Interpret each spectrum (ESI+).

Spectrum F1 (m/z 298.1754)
298.175 999 precursor
253.155 605 C13H21N2O3+ loss of CH3NO
209.128 61 C11H17N2O2+ loss of C3H7NO2
199.109 74
152.056 118
136.061 376
130.086 158 C6H12NO2+ loss of C8H12N2O2
110.071 114 C5H8N3+ loss of C9H16O4
101.060 243 C5H9O2+ loss of C9H15N3O2
84.081 455 C5H10N+
83.049 56 C5H7O+
82.065 56 C5H8N+
70.065 206 C4H8N+
55.055 123 C4H7+
Which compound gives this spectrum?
Tentative composition C14H24N3O4+. Retention time: 0.4 min.

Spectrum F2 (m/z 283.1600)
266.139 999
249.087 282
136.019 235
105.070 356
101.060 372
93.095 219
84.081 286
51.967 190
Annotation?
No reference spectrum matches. No formula scored well. By mass alone: 84.081 C5H10N+. Possible markers: 84.081 (lysine or pipecolate immonium). Retention time: 0.6 min.

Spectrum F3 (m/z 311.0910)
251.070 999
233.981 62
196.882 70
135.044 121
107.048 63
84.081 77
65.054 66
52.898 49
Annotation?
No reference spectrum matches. No formula scored well. Losses from the precursor: C2H4O2 to 251.070. By mass alone: 84.081 C5H10N+. Retention time: 1.0 min.

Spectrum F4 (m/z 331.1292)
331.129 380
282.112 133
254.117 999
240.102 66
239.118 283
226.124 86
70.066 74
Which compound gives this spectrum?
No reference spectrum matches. Candidate ion formulas, none certain: C17H19N2O5+ 0.41. By mass alone: 70.066 C4H8N+. Retention time: 2.4 min.

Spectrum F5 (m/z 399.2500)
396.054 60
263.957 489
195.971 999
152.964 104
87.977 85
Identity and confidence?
Tentative composition C18H40O7P+. Some main peaks are unassigned, so the spectrum may be mixed. Retention time: 11.8 min.

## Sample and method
Organism or sample type: Rattus
Instrument: Q Exactive
Study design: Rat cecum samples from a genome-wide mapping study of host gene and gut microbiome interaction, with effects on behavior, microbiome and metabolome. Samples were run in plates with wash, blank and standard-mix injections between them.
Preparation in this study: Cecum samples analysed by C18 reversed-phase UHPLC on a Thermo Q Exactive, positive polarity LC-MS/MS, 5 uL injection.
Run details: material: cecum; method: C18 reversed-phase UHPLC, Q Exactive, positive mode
Data set: SEED - Rat Cecum
Tags: SEED, CMI, rat, cecum
